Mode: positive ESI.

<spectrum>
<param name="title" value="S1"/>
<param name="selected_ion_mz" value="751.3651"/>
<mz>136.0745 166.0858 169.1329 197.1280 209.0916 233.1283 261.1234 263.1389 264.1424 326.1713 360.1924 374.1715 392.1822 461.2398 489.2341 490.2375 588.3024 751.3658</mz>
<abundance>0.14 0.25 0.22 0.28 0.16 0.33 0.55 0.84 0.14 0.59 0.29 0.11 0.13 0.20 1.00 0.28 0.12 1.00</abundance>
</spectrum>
Likely CC(C)C(NC(=O)C1CCCN1C(=O)C(N)Cc1ccc(O)cc1)C(=O)NC(CCC(=O)O)C(=O)N1CCCC1C(=O)NC(Cc1ccccc1)C(=O)O or a close isomer (C38H50N6O10, [M+H]+). Class: Carboxylic acids and derivatives. Retention time: 4.2 min.
Chance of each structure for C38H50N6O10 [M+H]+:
- CC(C)C(NC(=O)C1CCCN1C(=O)C(N)Cc1ccc(O)cc1)C(=O)NC(CCC(=O)O)C(=O)N1CCCC1C(=O)NC(Cc1ccccc1)C(=O)O 0.78
- not listed 0.22
Annotated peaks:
- m/z 136.0745 C8H10NO+
- m/z 166.0858 C9H12NO2+
- m/z 169.1329 C9H17N2O+
- m/z 197.1280 C10H17N2O2+
- m/z 209.0916 C10H13N2O3+
- m/z 233.1283 C13H17N2O2+
- m/z 261.1234 C14H17N2O3+
- m/z 263.1389 C14H19N2O3+
- m/z 751.3658 C38H51N6O10+ (precursor)

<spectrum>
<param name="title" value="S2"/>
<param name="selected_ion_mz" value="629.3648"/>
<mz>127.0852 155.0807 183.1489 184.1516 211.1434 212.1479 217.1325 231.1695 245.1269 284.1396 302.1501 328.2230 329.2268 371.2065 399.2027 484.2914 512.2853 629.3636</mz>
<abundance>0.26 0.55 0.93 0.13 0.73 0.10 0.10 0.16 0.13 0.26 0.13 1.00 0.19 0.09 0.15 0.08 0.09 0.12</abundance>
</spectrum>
Tentatively CCC(C)C(NC(=O)C1CCCN1C(=O)C(Cc1ccccc1)NC(=O)C1CCCN1C(=O)CN)C(=O)NC(C(=O)O)C(C)C or a related isomer (C32H48N6O7, [M+H]+). Class: Polypeptides. Retention time: 4.7 min.
Chance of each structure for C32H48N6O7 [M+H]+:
- CCC(C)C(NC(=O)C1CCCN1C(=O)C(Cc1ccccc1)NC(=O)C1CCCN1C(=O)CN)C(=O)NC(C(=O)O)C(C)C 0.42
- CC(C)CC(NC(=O)C1CCCN1C(=O)C(Cc1ccccc1)NC(=O)C1CCCN1C(=O)CN)C(=O)NC(C(=O)O)C(C)C (in silico) 0.07
- not listed 0.51
Annotated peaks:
- m/z 127.0852 C6H11N2O+
- m/z 155.0807 C7H11N2O2+
- m/z 183.1489 C10H19N2O+
- m/z 211.1434 C11H19N2O2+
- m/z 217.1325 C13H17N2O+
- m/z 231.1695 C11H23N2O3+
- m/z 245.1269 C14H17N2O2+
- m/z 399.2027 C21H27N4O4+
- m/z 512.2853 C27H38N5O5+
- m/z 629.3636 C32H49N6O7+ (precursor)

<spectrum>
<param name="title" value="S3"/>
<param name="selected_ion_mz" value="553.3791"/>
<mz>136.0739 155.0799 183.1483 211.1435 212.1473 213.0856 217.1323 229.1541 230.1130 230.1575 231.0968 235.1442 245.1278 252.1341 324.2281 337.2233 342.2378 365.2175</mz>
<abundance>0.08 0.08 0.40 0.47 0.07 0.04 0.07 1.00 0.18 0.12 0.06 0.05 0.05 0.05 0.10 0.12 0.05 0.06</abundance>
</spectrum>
C28H50N5O6+; most likely C28H49N5O6 as [M+H]+. No structure assigned. What was isolated is the M+1 isotope of that ion. Retention time: 4.8 min.

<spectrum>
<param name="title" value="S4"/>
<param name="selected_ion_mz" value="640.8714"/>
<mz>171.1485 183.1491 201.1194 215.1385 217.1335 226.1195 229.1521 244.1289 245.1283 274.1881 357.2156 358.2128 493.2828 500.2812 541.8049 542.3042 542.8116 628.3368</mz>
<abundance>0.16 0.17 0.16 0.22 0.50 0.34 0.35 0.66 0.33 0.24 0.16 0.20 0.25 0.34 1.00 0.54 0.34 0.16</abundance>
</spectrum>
No formula scored well. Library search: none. Retention time: 4.5 min.

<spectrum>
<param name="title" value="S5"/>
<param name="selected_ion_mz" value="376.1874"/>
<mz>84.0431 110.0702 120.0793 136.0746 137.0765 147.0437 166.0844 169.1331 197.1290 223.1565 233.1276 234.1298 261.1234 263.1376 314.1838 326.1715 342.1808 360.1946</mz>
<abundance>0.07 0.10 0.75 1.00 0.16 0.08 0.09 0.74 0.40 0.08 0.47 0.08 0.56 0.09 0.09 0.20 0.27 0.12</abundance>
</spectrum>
Candidate ion formulas, none certain: C19H26N3O5+ (score 0.16, explains 86%). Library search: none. Retention time: 4.2 min.

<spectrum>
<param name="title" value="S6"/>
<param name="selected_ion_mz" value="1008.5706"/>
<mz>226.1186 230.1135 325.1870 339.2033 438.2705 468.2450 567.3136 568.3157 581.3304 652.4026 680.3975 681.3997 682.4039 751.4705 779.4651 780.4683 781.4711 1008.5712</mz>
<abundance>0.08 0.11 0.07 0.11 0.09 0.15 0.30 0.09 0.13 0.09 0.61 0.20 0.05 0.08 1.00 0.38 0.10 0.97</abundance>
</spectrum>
Tentatively CCC(C)C(NC(=O)C(CCC(=O)O)NC(=O)C(CC(C)C)NC(=O)C(CCC(N)=O)NC(=O)C1CCCN1C(=O)C(N)C(C)C)C(=O)NC(C(=O)N1CCCC1C(=O)NC(CC(N)=O)C(=O)O)C(C)C or a related isomer (C46H77N11O14, [M+H]+). Retention time: 4.2 min.
Chance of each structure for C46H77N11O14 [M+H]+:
- CCC(C)C(NC(=O)C(CCC(=O)O)NC(=O)C(CC(C)C)NC(=O)C(CCC(N)=O)NC(=O)C1CCCN1C(=O)C(N)C(C)C)C(=O)NC(C(=O)N1CCCC1C(=O)NC(CC(N)=O)C(=O)O)C(C)C 0.64
- not listed 0.36
Annotated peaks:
- m/z 226.1186 C10H16N3O3+
- m/z 1008.5712 C46H78N11O14+ (precursor)

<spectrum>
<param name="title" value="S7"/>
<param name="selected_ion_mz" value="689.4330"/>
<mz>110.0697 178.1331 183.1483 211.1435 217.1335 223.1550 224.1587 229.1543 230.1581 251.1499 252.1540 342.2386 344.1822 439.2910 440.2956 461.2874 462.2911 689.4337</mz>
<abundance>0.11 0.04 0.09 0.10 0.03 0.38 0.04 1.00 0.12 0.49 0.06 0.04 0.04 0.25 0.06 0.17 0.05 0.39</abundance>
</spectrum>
Tentatively CC(C)CC(NC(=O)C1CCCN1C(=O)C(CC(C)C)NC(=O)C1CCCN1C(=O)C(CC(C)C)NC(=O)C(N)Cc1cnc[nH]1)C(=O)O or a related isomer (C34H56N8O7, [M+H]+). Retention time: 4.3 min.
Chance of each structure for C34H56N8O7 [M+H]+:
- CC(C)CC(NC(=O)C1CCCN1C(=O)C(CC(C)C)NC(=O)C1CCCN1C(=O)C(CC(C)C)NC(=O)C(N)Cc1cnc[nH]1)C(=O)O 0.31
- CC(C)CC(N)C(=O)NC(Cc1cnc[nH]1)C(=O)NC(CC(C)C)C(=O)N1CCCC1C(=O)NC(CC(C)C)C(=O)N1CCCC1C(=O)O 0.04
- not listed 0.65
Annotated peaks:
- m/z 110.0697 C5H8N3+
- m/z 178.1331 C10H16N3+
- m/z 183.1483 C10H19N2O+
- m/z 211.1435 C11H19N2O2+
- m/z 223.1550 C11H19N4O+
- m/z 229.1543 C11H21N2O3+
- m/z 251.1499 C12H19N4O2+
- m/z 689.4337 C34H57N8O7+ (precursor)

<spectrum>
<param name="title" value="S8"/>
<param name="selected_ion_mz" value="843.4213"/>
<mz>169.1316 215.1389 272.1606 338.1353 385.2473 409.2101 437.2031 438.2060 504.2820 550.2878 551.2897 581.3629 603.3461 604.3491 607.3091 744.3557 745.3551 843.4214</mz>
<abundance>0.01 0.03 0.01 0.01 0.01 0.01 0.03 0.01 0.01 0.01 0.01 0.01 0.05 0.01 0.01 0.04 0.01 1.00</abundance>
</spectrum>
C38H60N8NaO12+; most likely C38H60N8O12 as [M+Na]+. No structure assigned. This ion alone may not settle the call. Retention time: 4.4 min.

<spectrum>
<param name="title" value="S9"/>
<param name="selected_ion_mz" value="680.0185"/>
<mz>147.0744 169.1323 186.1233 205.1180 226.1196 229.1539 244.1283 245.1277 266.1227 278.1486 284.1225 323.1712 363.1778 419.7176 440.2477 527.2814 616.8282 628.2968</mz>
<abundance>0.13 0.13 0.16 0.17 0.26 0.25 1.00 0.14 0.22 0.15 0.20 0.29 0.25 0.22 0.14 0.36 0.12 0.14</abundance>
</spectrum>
By mass alone: 147.0744 C5H11N2O3+. No formula scored well. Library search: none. Retention time: 4.4 min.

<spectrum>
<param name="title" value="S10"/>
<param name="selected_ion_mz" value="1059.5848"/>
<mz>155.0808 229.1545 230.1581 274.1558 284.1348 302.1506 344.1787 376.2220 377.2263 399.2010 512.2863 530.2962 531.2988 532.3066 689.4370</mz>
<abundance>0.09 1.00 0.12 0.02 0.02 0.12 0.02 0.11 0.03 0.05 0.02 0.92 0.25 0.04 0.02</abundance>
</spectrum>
Composition C54H79N10O12+; not identified further. Retention time: 4.4 min.

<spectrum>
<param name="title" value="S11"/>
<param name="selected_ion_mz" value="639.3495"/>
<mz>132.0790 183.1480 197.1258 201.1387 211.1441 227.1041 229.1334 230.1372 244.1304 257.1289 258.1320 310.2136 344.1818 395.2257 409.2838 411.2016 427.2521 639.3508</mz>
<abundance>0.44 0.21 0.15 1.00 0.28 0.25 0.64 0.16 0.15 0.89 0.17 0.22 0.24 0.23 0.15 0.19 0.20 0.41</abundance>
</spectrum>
C33H47N6O7+; most likely C33H46N6O7 as [M+H]+. No structure assigned. Retention time: 4.6 min.
Annotated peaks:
- m/z 132.0790 C9H10N+
- m/z 183.1480 C10H19N2O+
- m/z 201.1387 C13H17N2+
- m/z 211.1441 C11H19N2O2+
- m/z 229.1334 C14H17N2O+
- m/z 411.2016 C22H27N4O4+
- m/z 427.2521 C20H35N4O6+
- m/z 639.3508 C33H47N6O7+ (precursor)

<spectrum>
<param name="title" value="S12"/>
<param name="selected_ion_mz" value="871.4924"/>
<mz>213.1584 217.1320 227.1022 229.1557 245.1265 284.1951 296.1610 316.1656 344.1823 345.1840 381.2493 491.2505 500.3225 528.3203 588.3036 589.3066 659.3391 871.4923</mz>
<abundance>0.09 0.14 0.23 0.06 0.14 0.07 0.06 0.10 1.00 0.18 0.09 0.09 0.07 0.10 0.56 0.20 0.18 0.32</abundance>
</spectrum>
C43H67N8O11+; most likely C43H66N8O11 as [M+H]+. No structure assigned. Retention time: 4.8 min.
Annotated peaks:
- m/z 213.1584 C11H21N2O2+
- m/z 217.1320 C13H17N2O+
- m/z 284.1951 C14H26N3O3+
- m/z 871.4923 C43H67N8O11+ (precursor)

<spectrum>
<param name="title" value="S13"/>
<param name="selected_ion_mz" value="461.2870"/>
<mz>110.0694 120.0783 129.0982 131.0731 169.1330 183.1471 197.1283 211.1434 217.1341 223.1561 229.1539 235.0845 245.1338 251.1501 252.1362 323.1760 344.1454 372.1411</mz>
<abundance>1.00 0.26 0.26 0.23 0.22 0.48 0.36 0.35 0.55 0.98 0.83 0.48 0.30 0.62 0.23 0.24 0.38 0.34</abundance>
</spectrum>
No formula scored well. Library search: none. Retention time: 4.4 min.

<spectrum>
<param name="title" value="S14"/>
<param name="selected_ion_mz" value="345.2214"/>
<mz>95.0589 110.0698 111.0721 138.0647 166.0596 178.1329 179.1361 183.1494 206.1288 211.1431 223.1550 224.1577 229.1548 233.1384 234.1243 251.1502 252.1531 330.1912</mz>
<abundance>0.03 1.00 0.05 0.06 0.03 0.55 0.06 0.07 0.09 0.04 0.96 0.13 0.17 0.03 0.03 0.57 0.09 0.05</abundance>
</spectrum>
Probably not a sample metabolite as such: magnesium adduct ion, MgC13H34N2O5Na+. Retention time: 4.3 min.

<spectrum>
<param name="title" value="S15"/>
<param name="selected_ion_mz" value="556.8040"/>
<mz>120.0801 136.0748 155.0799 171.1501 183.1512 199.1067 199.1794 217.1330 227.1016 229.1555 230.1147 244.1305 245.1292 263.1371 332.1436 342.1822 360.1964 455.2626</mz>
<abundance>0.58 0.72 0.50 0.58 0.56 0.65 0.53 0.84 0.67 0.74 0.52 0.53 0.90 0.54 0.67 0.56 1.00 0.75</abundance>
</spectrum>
By mass alone: 120.0801 C8H10N+. No formula scored well. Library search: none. Retention time: 4.6 min.

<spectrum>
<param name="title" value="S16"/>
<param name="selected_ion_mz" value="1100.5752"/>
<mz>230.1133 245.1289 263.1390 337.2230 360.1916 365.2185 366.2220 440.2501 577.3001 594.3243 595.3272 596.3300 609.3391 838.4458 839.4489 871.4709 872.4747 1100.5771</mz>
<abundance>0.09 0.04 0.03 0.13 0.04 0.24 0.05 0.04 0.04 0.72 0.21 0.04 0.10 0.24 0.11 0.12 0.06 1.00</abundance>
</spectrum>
Composition C55H78N11O13+; not identified further. Class: Carboxylic acids and derivatives. Retention time: 4.6 min.
Annotated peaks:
- m/z 263.1390 C14H19N2O3+
- m/z 1100.5771 C55H78N11O13+ (precursor)

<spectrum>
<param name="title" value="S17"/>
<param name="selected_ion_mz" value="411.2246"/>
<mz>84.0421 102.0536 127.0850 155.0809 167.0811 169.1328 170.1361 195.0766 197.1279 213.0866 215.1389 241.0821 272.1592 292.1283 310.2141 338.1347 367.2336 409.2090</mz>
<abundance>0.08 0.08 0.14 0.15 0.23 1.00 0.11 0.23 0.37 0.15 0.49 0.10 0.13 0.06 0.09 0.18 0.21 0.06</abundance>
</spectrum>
Neutral losses: CO2 to 367.2336. By mass alone: 102.0536 C4H8NO2+. No formula scored well. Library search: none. Retention time: 4.4 min.

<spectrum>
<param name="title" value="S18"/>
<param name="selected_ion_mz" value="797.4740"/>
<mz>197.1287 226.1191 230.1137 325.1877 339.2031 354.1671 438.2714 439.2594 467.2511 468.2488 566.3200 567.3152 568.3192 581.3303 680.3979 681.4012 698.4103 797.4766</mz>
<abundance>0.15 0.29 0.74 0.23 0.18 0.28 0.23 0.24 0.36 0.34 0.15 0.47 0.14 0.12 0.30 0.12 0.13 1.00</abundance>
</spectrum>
Ion formula probably C37H65N8O11+. Retention time: 4.4 min.
Annotated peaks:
- m/z 197.1287 C10H17N2O2+
- m/z 698.4103 C32H56N7O10+
- m/z 797.4766 C37H65N8O11+ (precursor)

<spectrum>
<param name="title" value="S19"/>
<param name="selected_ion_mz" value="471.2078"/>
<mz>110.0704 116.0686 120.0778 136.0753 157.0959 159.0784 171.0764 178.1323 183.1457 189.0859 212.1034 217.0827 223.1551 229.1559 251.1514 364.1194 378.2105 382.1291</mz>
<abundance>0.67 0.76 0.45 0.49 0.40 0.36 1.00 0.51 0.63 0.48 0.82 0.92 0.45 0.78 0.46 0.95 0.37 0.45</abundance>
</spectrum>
By mass alone: 116.0686 C5H10NO2+. No formula scored well. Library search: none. Retention time: 4.7 min.

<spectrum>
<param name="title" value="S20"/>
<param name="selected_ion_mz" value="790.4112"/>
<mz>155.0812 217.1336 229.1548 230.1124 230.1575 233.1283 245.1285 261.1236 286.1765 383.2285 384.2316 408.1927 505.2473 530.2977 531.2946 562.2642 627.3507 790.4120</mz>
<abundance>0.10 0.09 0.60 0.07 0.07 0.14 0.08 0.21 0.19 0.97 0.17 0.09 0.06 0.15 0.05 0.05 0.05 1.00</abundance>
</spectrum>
Likely CCC(C)C(NC(=O)C1CCCN1C(=O)CNC(=O)C1CCCN1C(=O)C(Cc1ccccc1)NC(=O)C1CCCN1C(=O)C(N)Cc1ccc(O)cc1)C(=O)O or a close isomer (C41H55N7O9, [M+H]+). Retention time: 4.7 min.
Chance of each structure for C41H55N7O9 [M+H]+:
- CCC(C)C(NC(=O)C1CCCN1C(=O)CNC(=O)C1CCCN1C(=O)C(Cc1ccccc1)NC(=O)C1CCCN1C(=O)C(N)Cc1ccc(O)cc1)C(=O)O 0.71
- not listed 0.29
Annotated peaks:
- m/z 155.0812 C7H11N2O2+
- m/z 217.1336 C13H17N2O+
- m/z 229.1548 C11H21N2O3+
- m/z 233.1283 C13H17N2O2+
- m/z 245.1285 C14H17N2O2+
- m/z 261.1236 C14H17N2O3+
- m/z 790.4120 C41H56N7O9+ (precursor)

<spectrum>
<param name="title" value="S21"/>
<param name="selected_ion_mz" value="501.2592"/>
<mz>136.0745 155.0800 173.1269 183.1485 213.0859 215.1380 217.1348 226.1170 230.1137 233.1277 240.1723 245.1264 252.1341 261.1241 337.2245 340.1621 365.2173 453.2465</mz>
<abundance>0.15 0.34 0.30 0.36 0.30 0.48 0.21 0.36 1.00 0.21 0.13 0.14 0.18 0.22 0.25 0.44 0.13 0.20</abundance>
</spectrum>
Candidate ion formulas, none certain: C27H37N2O7+ (score 0.11, explains 96%). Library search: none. Retention time: 4.5 min.

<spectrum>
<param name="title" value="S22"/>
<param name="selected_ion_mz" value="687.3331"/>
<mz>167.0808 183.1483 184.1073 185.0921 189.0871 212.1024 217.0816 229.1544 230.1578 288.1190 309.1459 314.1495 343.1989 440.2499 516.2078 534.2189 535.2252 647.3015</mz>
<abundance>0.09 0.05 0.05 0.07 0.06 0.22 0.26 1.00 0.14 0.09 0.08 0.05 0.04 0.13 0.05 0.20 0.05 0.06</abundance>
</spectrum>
No formula scored well. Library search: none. Retention time: 4.7 min.

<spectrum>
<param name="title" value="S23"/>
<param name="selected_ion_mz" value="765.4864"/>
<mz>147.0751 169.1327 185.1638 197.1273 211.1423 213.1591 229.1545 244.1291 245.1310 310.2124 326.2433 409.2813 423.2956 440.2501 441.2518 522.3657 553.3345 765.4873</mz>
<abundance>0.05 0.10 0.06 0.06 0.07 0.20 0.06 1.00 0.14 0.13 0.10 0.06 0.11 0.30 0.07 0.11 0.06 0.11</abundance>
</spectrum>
C37H65N8O9+; most likely C37H64N8O9 as [M+H]+. No structure assigned. Retention time: 4.4 min.
Annotated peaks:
- m/z 147.0751 C5H11N2O3+
- m/z 169.1327 C9H17N2O+
- m/z 185.1638 C10H21N2O+
- m/z 197.1273 C10H17N2O2+
- m/z 211.1423 C11H19N2O2+
- m/z 213.1591 C11H21N2O2+
- m/z 229.1545 C11H21N2O3+
- m/z 765.4873 C37H65N8O9+ (precursor)

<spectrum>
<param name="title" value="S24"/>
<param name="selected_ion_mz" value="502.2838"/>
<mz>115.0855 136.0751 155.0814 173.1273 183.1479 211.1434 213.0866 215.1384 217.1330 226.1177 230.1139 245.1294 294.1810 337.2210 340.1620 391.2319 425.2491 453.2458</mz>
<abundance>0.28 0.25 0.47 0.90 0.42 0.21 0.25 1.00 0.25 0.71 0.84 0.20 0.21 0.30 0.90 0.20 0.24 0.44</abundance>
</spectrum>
By mass alone: 115.0855 C5H11N2O+. No formula scored well. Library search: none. Retention time: 4.5 min.

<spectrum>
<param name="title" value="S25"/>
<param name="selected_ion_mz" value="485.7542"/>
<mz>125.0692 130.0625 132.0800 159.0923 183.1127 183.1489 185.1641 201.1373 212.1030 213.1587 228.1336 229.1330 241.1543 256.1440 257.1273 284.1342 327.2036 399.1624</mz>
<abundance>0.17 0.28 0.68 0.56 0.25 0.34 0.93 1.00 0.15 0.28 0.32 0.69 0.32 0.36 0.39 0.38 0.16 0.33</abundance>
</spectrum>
By mass alone: 132.0800 C9H10N+. No formula scored well. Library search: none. Retention time: 4.6 min.

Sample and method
Organism or sample type: Staphylococcus aureus
Instrument: impact
Time: 5.25 h
Method: positive polarity, MS2
Medium: CA-MHB
Strain: D712
Study: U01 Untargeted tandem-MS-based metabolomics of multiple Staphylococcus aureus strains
